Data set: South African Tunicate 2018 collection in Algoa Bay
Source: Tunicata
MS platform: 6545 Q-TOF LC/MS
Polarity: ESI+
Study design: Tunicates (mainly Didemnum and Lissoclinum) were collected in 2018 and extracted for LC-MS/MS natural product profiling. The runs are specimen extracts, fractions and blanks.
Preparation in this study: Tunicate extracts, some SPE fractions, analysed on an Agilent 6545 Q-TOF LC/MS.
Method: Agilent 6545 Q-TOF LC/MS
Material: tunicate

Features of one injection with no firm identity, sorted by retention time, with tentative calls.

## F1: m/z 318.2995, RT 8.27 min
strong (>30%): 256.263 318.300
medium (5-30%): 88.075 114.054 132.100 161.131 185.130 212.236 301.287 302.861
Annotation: Ion formula probably C18H40NO3+. (p = 0.81).
Peak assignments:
- m/z 318.300 C18H40NO3+ (precursor)
- m/z 256.263 C16H34NO+ loss of C2H6O2
- m/z 161.131 C12H17+ loss of C6H23NO3
- m/z 88.075 C4H10NO+

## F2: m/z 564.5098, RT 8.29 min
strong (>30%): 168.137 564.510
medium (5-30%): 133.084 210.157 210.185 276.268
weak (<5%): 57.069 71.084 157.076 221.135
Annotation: By mass alone: 157.076 C10H9N2+, 57.069 C4H9+. Tentative formulas, best first: C34H66N3O3+, score 0.24.

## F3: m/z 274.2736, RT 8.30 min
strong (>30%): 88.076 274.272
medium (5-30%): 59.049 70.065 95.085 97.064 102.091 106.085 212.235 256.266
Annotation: [M+H]+ of C16H35NO2; a weak lead is Lauryldiethanolamine, CCCCCCCCCCCCN(CCO)CCO or something close to it. (p = 0.63).
Chance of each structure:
- Lauryldiethanolamine, CCCCCCCCCCCCN(CCO)CCO as [M+H]+ (43%)
- Palmitic acid, CCCCCCCCCCCCCCCC(=O)O as [M+NH4]+ (30%)
- not listed (27%)
Peak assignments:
- m/z 274.272 C16H36NO2+ (precursor)
- m/z 106.085 C4H12NO2+ loss of C12H24
- m/z 102.091 C5H12NO+ loss of C11H24O
- m/z 97.064 C6H9O+ loss of C10H27NO
- m/z 95.085 C7H11+ loss of C9H25NO2
- m/z 88.076 C4H10NO+ loss of C12H26O
- m/z 70.065 C4H8N+
- m/z 59.049 C3H7O+

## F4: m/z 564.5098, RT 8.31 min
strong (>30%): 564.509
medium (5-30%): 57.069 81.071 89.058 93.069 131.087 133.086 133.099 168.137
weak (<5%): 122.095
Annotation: By mass alone: 133.086 C6H13O3+, 93.069 C7H9+, 57.069 C4H9+.

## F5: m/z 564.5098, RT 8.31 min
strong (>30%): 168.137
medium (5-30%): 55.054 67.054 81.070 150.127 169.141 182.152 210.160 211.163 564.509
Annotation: By mass alone: 81.070 C6H9+, 67.054 C5H7+, 55.054 C4H7+. Tentative formulas, best first: C34H66N3O3+, score 0.29.

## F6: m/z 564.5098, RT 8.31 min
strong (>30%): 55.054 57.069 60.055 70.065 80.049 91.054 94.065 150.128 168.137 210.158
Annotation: By mass alone: 150.128 C10H16N+, 94.065 C6H8N+, 91.054 C7H7+, 80.049 C5H6N+, 70.065 C4H8N+, 57.069 C4H9+, 55.054 C4H7+.

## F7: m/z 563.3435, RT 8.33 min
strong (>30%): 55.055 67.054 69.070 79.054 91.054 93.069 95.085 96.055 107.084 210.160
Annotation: By mass alone: 96.055 C4H6N3+, 95.085 C7H11+, 93.069 C7H9+, 91.054 C7H7+, 79.054 C6H7+, 69.070 C5H9+, 67.054 C5H7+, 55.055 C4H7+.

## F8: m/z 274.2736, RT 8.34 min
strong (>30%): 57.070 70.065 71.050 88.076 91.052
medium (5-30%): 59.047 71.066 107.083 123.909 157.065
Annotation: [M+H]+ of C16H35NO2; a weak lead is Lauryldiethanolamine, CCCCCCCCCCCCN(CCO)CCO or something close to it. A better scan would help confirm this. (p = 0.59).
Chance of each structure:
- Lauryldiethanolamine, CCCCCCCCCCCCN(CCO)CCO as [M+H]+ (39%)
- Palmitic acid, CCCCCCCCCCCCCCCC(=O)O as [M+NH4]+ (27%)
- not listed (34%)
Peak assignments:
- m/z 88.076 C4H10NO+ loss of C12H26O
- m/z 71.050 C4H7O+
- m/z 70.065 C4H8N+
- m/z 57.070 C4H9+

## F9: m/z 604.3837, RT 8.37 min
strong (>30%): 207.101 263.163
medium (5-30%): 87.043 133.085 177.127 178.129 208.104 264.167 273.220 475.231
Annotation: [M+NH4]+ of C34H50O8, probably Cc1cc(CCC(=O)OCCOCCOCCOC(=O)CCc2cc(C)c(O)c(C(C)(C)C)c2)cc(C(C)(C)C)c1O. (p = 0.72).
Chance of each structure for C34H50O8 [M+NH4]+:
- Cc1cc(CCC(=O)OCCOCCOCCOC(=O)CCc2cc(C)c(O)c(C(C)(C)C)c2)cc(C(C)(C)C)c1O (72%)
- Cc1cc(O)c(C(C)(C)C)cc1CCC(=O)OCCOCCOCCOC(=O)CCc1cc(C(C)(C)C)c(O)cc1C (5%)
- not listed (23%)
Peak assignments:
- m/z 475.231 C26H35O8+ loss of C8H19N
- m/z 273.220 C19H29O+
- m/z 263.163 C16H23O3+
- m/z 207.101 C12H15O3+
- m/z 177.127 C12H17O+
- m/z 87.043 C4H7O2+

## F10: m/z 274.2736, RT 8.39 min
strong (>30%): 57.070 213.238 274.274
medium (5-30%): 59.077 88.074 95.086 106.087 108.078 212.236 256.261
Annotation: Ion C16H36NO2+, likely [M+H]+ of C16H35NO2; structure open. A better scan would help confirm this. (p = 0.75).
Chance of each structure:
- Lauryldiethanolamine, CCCCCCCCCCCCN(CCO)CCO as [M+H]+ (26%)
- Palmitic acid, CCCCCCCCCCCCCCCC(=O)O as [M+NH4]+ (7%)
- not listed (67%)
Peak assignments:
- m/z 274.274 C16H36NO2+ (precursor)
- m/z 212.236 C14H30N+ loss of C2H6O2
- m/z 106.087 C4H12NO2+ loss of C12H24
- m/z 95.086 C7H11+ loss of C9H25NO2
- m/z 57.070 C4H9+

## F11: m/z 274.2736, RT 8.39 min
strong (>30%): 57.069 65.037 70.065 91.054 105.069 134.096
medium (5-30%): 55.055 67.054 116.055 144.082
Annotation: Ion C16H36NO2+, likely [M+H]+ of C16H35NO2; structure open.

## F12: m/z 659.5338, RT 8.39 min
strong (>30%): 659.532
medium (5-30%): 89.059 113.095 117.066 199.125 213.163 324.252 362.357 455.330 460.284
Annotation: By mass alone: 89.059 C4H9O2+.

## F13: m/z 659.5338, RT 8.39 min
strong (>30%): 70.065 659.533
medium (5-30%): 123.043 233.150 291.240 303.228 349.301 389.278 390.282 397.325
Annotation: By mass alone: 70.065 C4H8N+.

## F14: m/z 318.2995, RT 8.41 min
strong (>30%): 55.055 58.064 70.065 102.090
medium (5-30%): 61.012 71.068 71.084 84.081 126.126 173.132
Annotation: Ion formula probably C18H40NO3+. (p = 0.85).
Peak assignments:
- m/z 55.055 C4H7+

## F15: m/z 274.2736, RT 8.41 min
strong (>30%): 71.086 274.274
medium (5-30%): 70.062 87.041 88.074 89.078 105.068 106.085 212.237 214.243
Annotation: Ion C16H36NO2+, likely [M+H]+ of C16H35NO2; structure open.

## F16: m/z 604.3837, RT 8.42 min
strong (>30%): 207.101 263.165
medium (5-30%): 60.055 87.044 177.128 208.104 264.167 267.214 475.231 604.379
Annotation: [M+NH4]+ of C34H50O8, probably Cc1cc(CCC(=O)OCCOCCOCCOC(=O)CCc2cc(C)c(O)c(C(C)(C)C)c2)cc(C(C)(C)C)c1O. Likely class: Benzene and substituted derivatives. (p = 0.71).
Chance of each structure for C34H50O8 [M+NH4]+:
- Cc1cc(CCC(=O)OCCOCCOCCOC(=O)CCc2cc(C)c(O)c(C(C)(C)C)c2)cc(C(C)(C)C)c1O (71%)
- Cc1cc(O)c(C(C)(C)C)cc1CCC(=O)OCCOCCOCCOC(=O)CCc1cc(C(C)(C)C)c(O)cc1C (5%)
- not listed (24%)
Peak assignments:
- m/z 604.379 C34H54NO8+ (precursor)
- m/z 475.231 C26H35O8+ loss of C8H19N
- m/z 263.165 C16H23O3+
- m/z 207.101 C12H15O3+
- m/z 177.128 C12H17O+
- m/z 87.044 C4H7O2+

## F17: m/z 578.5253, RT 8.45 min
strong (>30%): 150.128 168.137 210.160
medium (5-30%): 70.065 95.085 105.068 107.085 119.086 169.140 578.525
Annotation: By mass alone: 150.128 C10H16N+, 119.086 C9H11+, 107.085 C8H11+, 95.085 C7H11+, 70.065 C4H8N+. Tentative formulas, best first: C35H68N3O3+, score 0.33.

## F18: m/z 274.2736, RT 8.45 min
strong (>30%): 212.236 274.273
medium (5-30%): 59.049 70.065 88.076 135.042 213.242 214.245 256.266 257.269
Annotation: The ion is C16H36NO2+. A better scan would help confirm this.

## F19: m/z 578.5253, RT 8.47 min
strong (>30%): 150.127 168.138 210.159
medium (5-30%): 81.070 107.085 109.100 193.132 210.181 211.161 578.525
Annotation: By mass alone: 107.085 C8H11+, 81.070 C6H9+.

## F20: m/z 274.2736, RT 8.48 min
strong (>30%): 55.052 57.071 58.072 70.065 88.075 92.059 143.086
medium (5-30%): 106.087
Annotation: [M+H]+ of C16H35NO2; a weak lead is Lauryldiethanolamine, CCCCCCCCCCCCN(CCO)CCO or something close to it. (p = 0.61).
Chance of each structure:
- Lauryldiethanolamine, CCCCCCCCCCCCN(CCO)CCO as [M+H]+ (61%)
- Palmitic acid, CCCCCCCCCCCCCCCC(=O)O as [M+NH4]+ (7%)
- not listed (32%)
Peak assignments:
- m/z 106.087 C4H12NO2+ loss of C12H24
- m/z 88.075 C4H10NO+ loss of C12H26O
- m/z 70.065 C4H8N+
- m/z 57.071 C4H9+

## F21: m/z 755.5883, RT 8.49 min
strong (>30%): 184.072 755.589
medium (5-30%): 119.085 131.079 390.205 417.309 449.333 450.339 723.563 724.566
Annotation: Mass differences fit CH4O to 723.563. By mass alone: 119.085 C9H11+.

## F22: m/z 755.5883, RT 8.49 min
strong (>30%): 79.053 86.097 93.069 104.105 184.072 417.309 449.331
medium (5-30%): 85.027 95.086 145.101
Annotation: By mass alone: 145.101 C11H13+, 95.086 C7H11+, 93.069 C7H9+, 86.097 C5H12N+, 79.053 C6H7+.

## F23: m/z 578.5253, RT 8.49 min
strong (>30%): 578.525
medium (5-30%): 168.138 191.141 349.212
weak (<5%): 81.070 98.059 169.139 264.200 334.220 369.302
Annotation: By mass alone: 81.070 C6H9+.

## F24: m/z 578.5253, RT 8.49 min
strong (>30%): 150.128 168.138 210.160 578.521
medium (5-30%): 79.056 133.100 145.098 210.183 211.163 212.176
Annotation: By mass alone: 150.128 C10H16N+, 133.100 C10H13+. Tentative formulas, best first: C35H68N3O3+, score 0.17.

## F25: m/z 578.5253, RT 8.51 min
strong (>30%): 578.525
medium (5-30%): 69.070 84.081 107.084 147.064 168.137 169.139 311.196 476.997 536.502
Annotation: By mass alone: 84.081 C5H10N+, 69.070 C5H9+.

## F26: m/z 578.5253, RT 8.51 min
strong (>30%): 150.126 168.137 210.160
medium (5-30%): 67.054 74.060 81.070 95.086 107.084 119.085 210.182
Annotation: By mass alone: 119.085 C9H11+, 95.086 C7H11+, 81.070 C6H9+, 74.060 C3H8NO+, 67.054 C5H7+.

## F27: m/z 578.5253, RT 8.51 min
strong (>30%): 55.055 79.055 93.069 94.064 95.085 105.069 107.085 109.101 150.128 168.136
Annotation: By mass alone: 150.128 C10H16N+, 109.101 C8H13+, 107.085 C8H11+, 105.069 C8H9+, 95.085 C7H11+, 79.055 C6H7+, 55.055 C4H7+.

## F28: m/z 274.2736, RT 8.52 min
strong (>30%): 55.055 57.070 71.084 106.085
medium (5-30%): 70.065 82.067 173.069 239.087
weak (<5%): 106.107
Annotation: [M+H]+ of C16H35NO2; a weak lead is Lauryldiethanolamine, CCCCCCCCCCCCN(CCO)CCO or something close to it. (p = 0.52).
Chance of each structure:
- Lauryldiethanolamine, CCCCCCCCCCCCN(CCO)CCO as [M+H]+ (52%)
- Methyl pentadecanoate, CCCCCCCCCCCCCCC(=O)OC as [M+NH4]+ (3%)
- not listed (45%)
Peak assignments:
- m/z 106.085 C4H12NO2+ loss of C12H24
- m/z 70.065 C4H8N+
- m/z 57.070 C4H9+

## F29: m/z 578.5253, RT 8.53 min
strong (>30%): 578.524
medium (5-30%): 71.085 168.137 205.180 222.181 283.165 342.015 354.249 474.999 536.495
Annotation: By mass alone: 71.085 C5H11+.

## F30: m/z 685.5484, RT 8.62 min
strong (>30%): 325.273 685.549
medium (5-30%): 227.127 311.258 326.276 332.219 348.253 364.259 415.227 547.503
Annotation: No annotation.

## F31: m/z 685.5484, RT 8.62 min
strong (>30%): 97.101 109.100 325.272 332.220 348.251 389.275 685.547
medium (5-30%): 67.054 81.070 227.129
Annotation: By mass alone: 109.100 C8H13+, 97.101 C7H13+, 81.070 C6H9+, 67.054 C5H7+.

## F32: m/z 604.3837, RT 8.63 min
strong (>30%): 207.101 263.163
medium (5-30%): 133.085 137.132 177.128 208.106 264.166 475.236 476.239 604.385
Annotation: [M+NH4]+ of C34H50O8, probably Cc1cc(CCC(=O)OCCOCCOCCOC(=O)CCc2cc(C)c(O)c(C(C)(C)C)c2)cc(C(C)(C)C)c1O. (p = 0.72).
Chance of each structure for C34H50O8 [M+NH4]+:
- Cc1cc(CCC(=O)OCCOCCOCCOC(=O)CCc2cc(C)c(O)c(C(C)(C)C)c2)cc(C(C)(C)C)c1O (72%)
- Cc1cc(O)c(C(C)(C)C)cc1CCC(=O)OCCOCCOCCOC(=O)CCc1cc(C(C)(C)C)c(O)cc1C (5%)
- not listed (23%)
Peak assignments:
- m/z 604.385 C34H54NO8+ (precursor)
- m/z 263.163 C16H23O3+
- m/z 207.101 C12H15O3+
- m/z 177.128 C12H17O+
- m/z 137.132 C10H17+

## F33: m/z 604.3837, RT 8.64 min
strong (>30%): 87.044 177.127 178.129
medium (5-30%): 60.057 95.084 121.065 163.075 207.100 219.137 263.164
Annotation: [M+NH4]+ of C34H50O8, probably Cc1cc(CCC(=O)OCCOCCOCCOC(=O)CCc2cc(C)c(O)c(C(C)(C)C)c2)cc(C(C)(C)C)c1O. Likely class: Benzene and substituted derivatives. (p = 0.81).
Chance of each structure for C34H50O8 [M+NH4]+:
- Cc1cc(CCC(=O)OCCOCCOCCOC(=O)CCc2cc(C)c(O)c(C(C)(C)C)c2)cc(C(C)(C)C)c1O (81%)
- not listed (19%)
Peak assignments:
- m/z 263.164 C16H23O3+
- m/z 219.137 C14H19O2+
- m/z 177.127 C12H17O+
- m/z 163.075 C10H11O2+
- m/z 121.065 C8H9O+
- m/z 87.044 C4H7O2+

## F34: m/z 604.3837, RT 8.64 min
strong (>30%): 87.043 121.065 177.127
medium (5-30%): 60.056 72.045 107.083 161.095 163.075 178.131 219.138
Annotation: [M+NH4]+ of C34H50O8; best candidate, uncertain: Cc1cc(CCC(=O)OCCOCCOCCOC(=O)CCc2cc(C)c(O)c(C(C)(C)C)c2)cc(C(C)(C)C)c1O. Likely class: Benzene and substituted derivatives. (p = 0.69).
Chance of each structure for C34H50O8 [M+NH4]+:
- Cc1cc(CCC(=O)OCCOCCOCCOC(=O)CCc2cc(C)c(O)c(C(C)(C)C)c2)cc(C(C)(C)C)c1O (69%)
- Cc1cc(CCC(=O)OCCOCCOCCOC(=O)CCc2cc(C)c(O)c(C(C)(C)C)c2)cc(CC(C)C)c1O (3%)
- not listed (28%)
Peak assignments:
- m/z 219.138 C14H19O2+
- m/z 177.127 C12H17O+
- m/z 163.075 C10H11O2+
- m/z 161.095 C11H13O+
- m/z 121.065 C8H9O+
- m/z 87.043 C4H7O2+
